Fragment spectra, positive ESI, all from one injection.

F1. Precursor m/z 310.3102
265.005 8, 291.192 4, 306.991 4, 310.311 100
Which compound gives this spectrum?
Tentative composition C20H40NO+. Retention 11.6 min.

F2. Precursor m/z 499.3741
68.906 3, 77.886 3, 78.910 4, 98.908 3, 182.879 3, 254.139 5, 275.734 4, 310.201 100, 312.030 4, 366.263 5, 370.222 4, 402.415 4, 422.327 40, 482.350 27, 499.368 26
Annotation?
Neutral losses: NH3 to 482.350. Formula candidates: C27H51N2O6+ (66% of fragment height). Top candidate: [M+NH4]+ of C27H47NO6. If C27H51N2O6+: fragment formulas: 482.350 C27H48NO6+, 422.327 C25H44NO4+, 366.263 C21H36NO4+, 310.201 C17H28NO4+, 254.139 C13H20NO4+. Retention 11.6 min.

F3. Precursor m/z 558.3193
102.940 3, 136.979 4, 146.074 3, 207.884 4, 240.190 4, 241.922 3, 417.300 100 <C26H41O4+>, 558.318 76 <C28H49NO8P+ (precursor)>
Which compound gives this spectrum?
Tentative composition C28H49NO8P+. Confidence 0.72. Retention 11.6 min.

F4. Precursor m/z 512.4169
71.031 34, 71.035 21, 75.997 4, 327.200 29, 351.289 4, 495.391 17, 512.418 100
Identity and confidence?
Tentative composition C26H58NO8+. A better scan would help confirm this. Retention 11.7 min.

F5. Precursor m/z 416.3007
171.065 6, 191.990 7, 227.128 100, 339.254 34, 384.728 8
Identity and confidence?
Formula candidates: C22H42NO6+ (77% of fragment height). Retention 11.7 min.

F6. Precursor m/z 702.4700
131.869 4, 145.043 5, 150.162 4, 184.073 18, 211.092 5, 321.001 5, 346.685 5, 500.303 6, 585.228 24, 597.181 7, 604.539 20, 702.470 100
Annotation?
Tentative composition C37H69NO9P+. Retention 11.7 min.

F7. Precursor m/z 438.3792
81.933 5, 115.016 7, 134.928 7, 168.097 6, 239.149 95 <C10H23O6+>, 287.308 7, 345.293 8, 368.670 7, 421.352 100 <C23H49O6+ (NH3 lost)>, 431.944 8, 438.382 57 <C23H52NO6+ (precursor)>
Identity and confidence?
C23H52NO6+; most likely C23H48O6 as [M+NH4]+. No structure assigned. Likely class: Organooxygen compounds. A better scan would help confirm this. Confidence 0.92. Retention 11.8 min.
Ranked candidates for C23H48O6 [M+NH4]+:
  2-[2-[2-[2-(2-tridecoxyethoxy)ethoxy]ethoxy]ethoxy]ethanol, CCCCCCCCCCCCCOCCOCCOCCOCCOCCO, p=30%
  none of these, p=70%

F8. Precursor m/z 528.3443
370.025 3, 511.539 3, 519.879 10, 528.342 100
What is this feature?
The ion is C26H52NNaO6P+. Another ion of the same compound would help confirm this. Retention 11.8 min.

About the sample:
Sample origin: Mus musculus
Instrument: Q Exactive
Study design: LC-MS/MS data from mouse whole brain lipid extracts and lipid standard mixes were acquired to support FDR-controlled metabolite annotation for imaging mass spectrometry. The runs differ mainly in collision energy and sample type (brain extract vs standard mix).
Run details: extract: chloroform lipid extract, 3x diluted; genotype: wild type; material: whole brain
Study: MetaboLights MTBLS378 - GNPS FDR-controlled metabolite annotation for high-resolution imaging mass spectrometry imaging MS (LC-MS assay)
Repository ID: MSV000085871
